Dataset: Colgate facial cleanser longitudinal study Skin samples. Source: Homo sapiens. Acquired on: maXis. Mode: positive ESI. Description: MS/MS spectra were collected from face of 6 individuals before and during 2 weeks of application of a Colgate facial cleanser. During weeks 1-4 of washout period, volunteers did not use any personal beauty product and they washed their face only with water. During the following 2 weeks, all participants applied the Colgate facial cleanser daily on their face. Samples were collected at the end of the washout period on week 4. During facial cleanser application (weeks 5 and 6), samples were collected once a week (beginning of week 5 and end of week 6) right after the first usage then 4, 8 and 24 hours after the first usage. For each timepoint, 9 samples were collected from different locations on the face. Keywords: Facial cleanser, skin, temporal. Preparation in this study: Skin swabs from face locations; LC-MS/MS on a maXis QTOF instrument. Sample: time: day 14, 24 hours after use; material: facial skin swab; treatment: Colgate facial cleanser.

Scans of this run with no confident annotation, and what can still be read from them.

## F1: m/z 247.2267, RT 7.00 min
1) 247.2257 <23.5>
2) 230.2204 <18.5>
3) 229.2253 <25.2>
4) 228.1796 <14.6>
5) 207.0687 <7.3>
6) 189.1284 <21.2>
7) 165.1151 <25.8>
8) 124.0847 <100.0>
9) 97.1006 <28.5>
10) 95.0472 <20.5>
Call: Tentative composition C14H31O3+. A better scan would help confirm this. Much of the strong signal is not assigned to this ion.

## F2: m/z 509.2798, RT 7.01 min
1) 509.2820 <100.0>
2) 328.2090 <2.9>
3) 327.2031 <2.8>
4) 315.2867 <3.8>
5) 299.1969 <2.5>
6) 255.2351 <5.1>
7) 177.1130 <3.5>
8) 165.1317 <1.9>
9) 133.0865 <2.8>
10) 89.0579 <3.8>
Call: Tentative composition C29H43NaO4P+. Another ion of the same compound would help confirm this.

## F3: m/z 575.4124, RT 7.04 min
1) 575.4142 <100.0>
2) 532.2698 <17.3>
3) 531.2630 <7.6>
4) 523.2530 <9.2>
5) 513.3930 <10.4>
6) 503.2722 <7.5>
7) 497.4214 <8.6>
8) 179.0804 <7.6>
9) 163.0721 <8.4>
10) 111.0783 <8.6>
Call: The ion is C29H60NaO9+. Another ion of the same compound would help confirm this.

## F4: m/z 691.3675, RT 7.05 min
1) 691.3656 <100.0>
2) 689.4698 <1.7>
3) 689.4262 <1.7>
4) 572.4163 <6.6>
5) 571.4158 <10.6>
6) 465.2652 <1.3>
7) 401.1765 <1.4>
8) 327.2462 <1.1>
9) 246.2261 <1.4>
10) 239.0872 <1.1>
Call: Tentative composition C35H56NaO12+. A better scan would help confirm this.

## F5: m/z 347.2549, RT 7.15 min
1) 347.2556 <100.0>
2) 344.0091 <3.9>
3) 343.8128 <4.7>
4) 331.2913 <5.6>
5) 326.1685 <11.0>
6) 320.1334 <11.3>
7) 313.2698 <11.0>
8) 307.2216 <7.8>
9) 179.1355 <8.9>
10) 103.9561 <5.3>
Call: The ion is C20H36NaO3+. Another ion of the same compound would help confirm this.

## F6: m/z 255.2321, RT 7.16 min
1) 255.2333 <44.5> C16H31O2+ (precursor)
2) 238.2259 <22.3>
3) 237.2215 <100.0> C16H29O+
4) 220.2164 <16.4>
5) 219.2110 <59.7> C16H27+
6) 185.1535 <17.7> C11H21O2+
7) 167.1427 <13.8> C11H19O+
8) 139.1127 <14.0> C9H15O+
9) 121.1016 <13.8> C9H13+
10) 115.0740 <16.5> C6H11O2+
Call: Probably FA 16:1, C16H30O2, as [M+H]+. Confidence 0.80.

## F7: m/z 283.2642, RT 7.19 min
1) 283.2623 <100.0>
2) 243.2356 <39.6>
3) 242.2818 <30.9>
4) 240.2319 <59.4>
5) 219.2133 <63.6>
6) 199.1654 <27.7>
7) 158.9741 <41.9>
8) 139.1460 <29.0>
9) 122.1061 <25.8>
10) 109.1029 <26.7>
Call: The ion is C18H35O2+. A better scan would help confirm this. Much of the strong signal is not assigned to this ion.

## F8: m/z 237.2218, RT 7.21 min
1) 237.2208 <100.0> C16H29O+ (precursor)
2) 219.2109 <21.6> C16H27+
3) 178.1615 <2.6>
4) 167.1457 <2.1>
5) 163.1426 <2.3>
6) 149.1321 <4.0> C11H17+
7) 135.1188 <2.0>
8) 124.1171 <2.8>
9) 121.1010 <3.9> C9H13+
10) 97.1001 <3.6> C7H13+
Call: The ion is C16H29O+. Confidence 0.98.

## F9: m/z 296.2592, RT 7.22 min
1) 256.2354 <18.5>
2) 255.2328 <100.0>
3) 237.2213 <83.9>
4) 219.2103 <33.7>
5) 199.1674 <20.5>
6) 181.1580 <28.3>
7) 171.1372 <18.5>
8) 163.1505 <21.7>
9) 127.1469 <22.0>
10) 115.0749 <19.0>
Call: Tentative formulas, best first: C18H34NO2+ 0.63. Assuming C18H34NO2+: assigned ions: 255.2328 C16H31O2+, 237.2213 C16H29O+, 219.2103 C16H27+, 199.1674 C12H23O2+, 181.1580 C12H21O+, 171.1372 C10H19O2+, 127.1469 C9H19+, 115.0749 C6H11O2+.

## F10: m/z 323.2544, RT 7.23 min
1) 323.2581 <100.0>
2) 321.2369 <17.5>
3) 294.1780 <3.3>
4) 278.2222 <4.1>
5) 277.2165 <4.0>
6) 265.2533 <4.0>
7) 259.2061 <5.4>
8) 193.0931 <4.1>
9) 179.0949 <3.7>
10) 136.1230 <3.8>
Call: The ion is C18H36NaO3+. Another ion of the same compound would help confirm this.

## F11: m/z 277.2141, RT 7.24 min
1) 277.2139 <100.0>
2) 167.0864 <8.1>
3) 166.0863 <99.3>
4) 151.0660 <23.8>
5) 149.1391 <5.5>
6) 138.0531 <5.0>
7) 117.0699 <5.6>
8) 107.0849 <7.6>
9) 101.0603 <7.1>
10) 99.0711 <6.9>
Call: Tentative composition C18H29O2+. A better scan would help confirm this. Much of the strong signal is not assigned to this ion.

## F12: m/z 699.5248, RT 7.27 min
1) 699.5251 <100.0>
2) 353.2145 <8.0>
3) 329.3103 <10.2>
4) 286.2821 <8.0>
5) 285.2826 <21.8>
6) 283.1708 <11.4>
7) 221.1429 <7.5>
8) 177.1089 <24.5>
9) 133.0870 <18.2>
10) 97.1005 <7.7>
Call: Tentative composition C36H75O12+.

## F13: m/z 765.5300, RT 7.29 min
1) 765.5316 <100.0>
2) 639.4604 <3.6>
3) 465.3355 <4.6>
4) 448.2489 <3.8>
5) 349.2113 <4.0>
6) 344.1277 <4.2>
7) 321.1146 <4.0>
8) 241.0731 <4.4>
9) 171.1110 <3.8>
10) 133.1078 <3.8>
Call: Tentative composition C38H78NaO13+. Another ion of the same compound would help confirm this.

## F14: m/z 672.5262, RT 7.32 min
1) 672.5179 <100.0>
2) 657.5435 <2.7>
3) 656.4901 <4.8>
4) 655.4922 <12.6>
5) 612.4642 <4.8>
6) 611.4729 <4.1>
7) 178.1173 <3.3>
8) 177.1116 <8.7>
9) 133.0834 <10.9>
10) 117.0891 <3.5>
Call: No annotation.

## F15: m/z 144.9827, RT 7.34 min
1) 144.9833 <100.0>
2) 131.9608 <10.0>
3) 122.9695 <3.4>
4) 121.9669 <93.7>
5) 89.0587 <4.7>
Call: Tentative composition C5H2N2NaS+. A better scan would help confirm this. Much of the strong signal is not assigned to this ion.

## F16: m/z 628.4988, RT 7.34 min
1) 628.5016 <100.0> C32H70NO10+ (precursor)
2) 612.4769 <10.6>
3) 611.4686 <18.1> C32H67O10+
4) 567.4551 <9.8>
5) 415.2595 <4.3>
6) 339.1663 <4.3> C14H27O9+
7) 177.1109 <16.8> C8H17O4+
8) 135.1031 <4.7>
9) 133.0866 <23.3> C6H13O3+
10) 89.0574 <7.7>
Call: Tentative composition C32H70NO10+. Confidence 0.75.

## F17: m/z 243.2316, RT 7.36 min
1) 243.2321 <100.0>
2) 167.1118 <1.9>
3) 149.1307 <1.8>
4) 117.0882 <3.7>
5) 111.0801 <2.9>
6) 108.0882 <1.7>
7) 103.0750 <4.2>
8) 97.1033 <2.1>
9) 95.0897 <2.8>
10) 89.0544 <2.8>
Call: Likely formula C15H30O2 ([M+H]+, ion C15H31O2+).

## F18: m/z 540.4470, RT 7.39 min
1) 540.4435 <100.0> C28H62NO8+ (precursor)
2) 524.4176 <14.1>
3) 523.4161 <51.7> C28H59O8+
4) 479.3808 <8.6>
5) 327.1991 <6.7> C14H31O8+
6) 283.1679 <3.7>
7) 221.1394 <3.4>
8) 177.1067 <6.6>
9) 133.0803 <6.2>
10) 89.0568 <4.4>
Call: Tentative composition C28H62NO8+. Another ion of the same compound would help confirm this. Confidence 0.74.

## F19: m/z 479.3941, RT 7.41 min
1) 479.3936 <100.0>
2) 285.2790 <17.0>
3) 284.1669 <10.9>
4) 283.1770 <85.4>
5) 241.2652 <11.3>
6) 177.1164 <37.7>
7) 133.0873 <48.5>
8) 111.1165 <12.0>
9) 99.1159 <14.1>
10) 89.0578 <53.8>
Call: Tentative composition C26H55O7+. A better scan would help confirm this.

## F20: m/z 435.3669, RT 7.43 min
1) 435.3689 <93.5> C24H51O6+ (precursor)
2) 240.1484 <11.0>
3) 239.1490 <100.0> C10H23O6+
4) 195.1223 <16.3> C8H19O5+
5) 177.1110 <25.1>
6) 134.0850 <13.9>
7) 133.0856 <32.0>
8) 111.1181 <15.4>
9) 103.0407 <14.2>
10) 89.0591 <20.3>
Call: Likely formula C24H50O6 ([M+H]+, ion C24H51O6+). Confidence 0.84.
Chance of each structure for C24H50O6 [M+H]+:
  CCCCCCCCCCCCCCOCCOCCOCCOCCOCCO: 41%
  something else: 59%

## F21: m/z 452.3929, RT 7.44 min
1) 450.3878 <16.8>
2) 436.3806 <15.1>
3) 435.3708 <100.0> C24H51O6+
4) 413.2592 <13.6>
5) 391.3434 <28.8> C22H47O5+
6) 253.0742 <16.6>
7) 241.1677 <18.3>
8) 239.1516 <26.4>
9) 195.1357 <18.6>
10) 133.0887 <26.7>
Call: The ion is C24H54NO6+. A better scan would help confirm this. Confidence 0.97.

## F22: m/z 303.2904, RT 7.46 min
1) 303.2902 <22.5> C18H39O3+ (precursor)
2) 301.2741 <10.2>
3) 123.1201 <11.3>
4) 113.9721 <3.9>
5) 108.0718 <16.2>
6) 107.1044 <4.8>
7) 107.0702 <100.0> C4H11O3+
8) 85.0977 <13.0>
Call: Likely formula C18H38O3 ([M+H]+, ion C18H39O3+). A better scan would help confirm this. Confidence 0.84.
Chance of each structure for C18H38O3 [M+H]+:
  2-(2-tetradecoxyethoxy)ethanol, CCCCCCCCCCCCCCOCCOCCO: 36%
  something else: 64%

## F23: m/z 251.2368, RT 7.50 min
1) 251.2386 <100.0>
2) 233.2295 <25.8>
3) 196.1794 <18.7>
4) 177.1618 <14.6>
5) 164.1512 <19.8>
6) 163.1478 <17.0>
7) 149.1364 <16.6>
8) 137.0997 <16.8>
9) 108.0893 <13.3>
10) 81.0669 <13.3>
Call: Tentative composition C17H31O+.

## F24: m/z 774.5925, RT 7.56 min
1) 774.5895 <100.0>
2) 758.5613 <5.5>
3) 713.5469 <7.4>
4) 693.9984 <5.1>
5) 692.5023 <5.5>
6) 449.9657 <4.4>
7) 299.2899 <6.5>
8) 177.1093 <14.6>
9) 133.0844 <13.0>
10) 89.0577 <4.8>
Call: Tentative composition C39H84NO13+.

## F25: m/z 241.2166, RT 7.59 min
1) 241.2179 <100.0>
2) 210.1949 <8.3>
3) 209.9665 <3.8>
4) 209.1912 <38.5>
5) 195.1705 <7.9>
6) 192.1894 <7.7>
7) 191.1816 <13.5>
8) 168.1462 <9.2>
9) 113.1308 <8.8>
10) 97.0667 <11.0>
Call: Tentatively the lipid FA 14:1 methyl ester (C15H28O2, [M+H]+).

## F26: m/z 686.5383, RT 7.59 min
1) 686.5393 <100.0> C35H76NO11+ (precursor)
2) 670.5153 <5.9>
3) 669.5120 <7.7> C35H73O11+
4) 603.4434 <4.1>
5) 221.1410 <3.0>
6) 211.2394 <2.5>
7) 177.1139 <10.9>
8) 141.1600 <2.4>
9) 133.0868 <13.9> C6H13O3+
10) 89.0596 <3.7> C4H9O2+
Call: Tentative composition C35H76NO11+. Confidence 0.83.

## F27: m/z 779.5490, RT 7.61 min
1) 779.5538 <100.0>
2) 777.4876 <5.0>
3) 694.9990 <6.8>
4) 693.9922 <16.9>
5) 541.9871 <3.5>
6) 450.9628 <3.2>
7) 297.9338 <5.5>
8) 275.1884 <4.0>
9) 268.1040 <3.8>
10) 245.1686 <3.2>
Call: Tentative composition C39H80NaO13+. Another ion of the same compound would help confirm this.

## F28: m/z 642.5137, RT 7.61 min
1) 642.5151 <100.0> C33H72NO10+ (precursor)
2) 626.5031 <5.3>
3) 625.4876 <13.0> C33H69O10+
4) 415.2567 <3.3>
5) 343.3217 <2.8> C21H43O3+
6) 211.2420 <2.2> C15H31+
7) 177.1104 <10.0> C8H17O4+
8) 133.0841 <10.8>
9) 127.1424 <2.4>
10) 89.0596 <6.4> C4H9O2+
Call: Tentatively CCCCCCCCCCCCCCCOCCOCCOCCOCCOCCOCCOCCOCCOCCO or a related isomer (C33H68O10, [M+NH4]+). Likely class: Organooxygen compounds. A better scan would help confirm this. Confidence 0.50.
Chance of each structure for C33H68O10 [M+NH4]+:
  CCCCCCCCCCCCCCCOCCOCCOCCOCCOCCOCCOCCOCCOCCO: 33%
  something else: 67%

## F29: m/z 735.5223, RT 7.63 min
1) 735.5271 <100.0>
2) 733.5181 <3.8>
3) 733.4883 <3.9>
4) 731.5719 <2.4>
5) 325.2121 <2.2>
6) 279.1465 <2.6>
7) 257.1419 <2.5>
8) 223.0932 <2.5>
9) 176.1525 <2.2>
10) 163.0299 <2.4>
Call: Tentative composition C37H76NaO12+. Another ion of the same compound would help confirm this.

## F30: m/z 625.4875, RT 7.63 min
1) 625.4856 <100.0> C33H69O10+ (precursor)
2) 415.2500 <20.9> C18H39O10+
3) 343.3175 <15.6> C21H43O3+
4) 309.1898 <7.4> C14H29O7+
5) 299.2938 <13.4> C19H39O2+
6) 255.2694 <7.3> C17H35O+
7) 221.1387 <12.4> C10H21O5+
8) 177.1129 <30.5> C8H17O4+
9) 133.0866 <43.1> C6H13O3+
10) 89.0584 <8.2> C4H9O2+
Call: Tentatively CCCCCCCCCCCCCCCOCCOCCOCCOCCOCCOCCOCCOCCOCCO or a related isomer (C33H68O10, [M+H]+). Likely class: Organooxygen compounds. Confidence 0.50.
Chance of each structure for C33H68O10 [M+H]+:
  CCCCCCCCCCCCCCCOCCOCCOCCOCCOCCOCCOCCOCCOCCO: 34%
  something else: 66%

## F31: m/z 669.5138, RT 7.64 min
1) 669.5161 <100.0> C35H73O11+ (precursor)
2) 459.2776 <7.3> C20H43O11+
3) 343.3226 <10.8> C21H43O3+
4) 309.1859 <7.7> C21H25O2+
5) 299.2964 <16.8> C19H39O2+
6) 265.1638 <5.5> C12H25O6+
7) 221.1411 <6.6>
8) 211.2456 <5.6>
9) 177.1125 <29.0> C8H17O4+
10) 133.0866 <32.3> C6H13O3+
Call: Tentative composition C35H73O11+. Confidence 0.66.
Chance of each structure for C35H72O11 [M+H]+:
  CCCCCCCCCCCCCCCOCCOCCOCCOCCOCCOCCOCCOCCOCCOCCO: 32%
  CCCCCCCCCCCCCOCCOCC(CC)OCCOCCOCCOCCOCCOCCOCCOCCO: 5%
  something else: 63%

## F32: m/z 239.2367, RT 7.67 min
1) 239.2366 <98.9> C16H31O+ (precursor)
2) 221.2260 <12.7> C16H29+
3) 137.1272 <18.6>
4) 123.1143 <26.4>
5) 109.1023 <61.2> C8H13+
6) 97.0997 <100.0> C7H13+
7) 95.0838 <93.9>
8) 85.1023 <25.6> C6H13+
9) 83.0840 <35.3>
10) 81.0687 <26.8> C6H9+
Call: Likely formula C16H32O2 ([M+H-H2O]+, ion C16H31O+). A better scan would help confirm this. Confidence 0.73.
Chance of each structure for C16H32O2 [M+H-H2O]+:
  Palmitic acid, CCCCCCCCCCCCCCCC(=O)O: 26%
  2,3-dimethyltetradecanoic acid, CCCCCCCCCCCC(C)C(C)C(=O)O: 6%
  3,5-dimethyl-tetradecanoic acid, CCCCCCCCCC(C)CC(C)CC(=O)O: 3%
  something else: 65%

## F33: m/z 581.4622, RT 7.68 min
1) 581.4579 <100.0> C31H65O9+ (precursor)
2) 372.2346 <9.7>
3) 371.2291 <36.2> C16H35O9+
4) 343.3220 <14.6> C21H43O3+
5) 299.2964 <18.3> C19H39O2+
6) 221.1398 <10.8>
7) 211.2401 <8.1> C15H31+
8) 177.1134 <39.6>
9) 133.0847 <38.4>
10) 89.0601 <12.7>
Call: Likely formula C31H64O9 ([M+H]+, ion C31H65O9+). Likely class: Organooxygen compounds. Confidence 0.92.
Chance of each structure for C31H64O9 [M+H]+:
  CCCCCCCCCCCCCCCOCCOCCOCCOCCOCCOCCOCCOCCO: 28%
  something else: 72%

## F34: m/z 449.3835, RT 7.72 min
1) 449.3813 <100.0> C25H53O6+ (precursor)
2) 299.2928 <13.6> C19H39O2+
3) 240.1545 <9.7>
4) 239.1496 <62.0> C10H23O6+
5) 177.1144 <24.8>
6) 167.0785 <3.4>
7) 141.1663 <4.3>
8) 133.0864 <39.3>
9) 89.0589 <16.6>
10) 85.1034 <3.6>
Call: Likely formula C25H52O6 ([M+H]+, ion C25H53O6+). A better scan would help confirm this. Confidence 0.86.
Chance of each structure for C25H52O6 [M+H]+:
  CCCCCCCCCCCCCCCOCCOCCOCCOCCOCCO: 31%
  CCCCCCCCOCCOCCOCCOCCOCCOCCCCCCC: 6%
  CCCCCCCCCCOCCOCCOCCOCCOCCOCCCCC: 5%
  something else: 58%
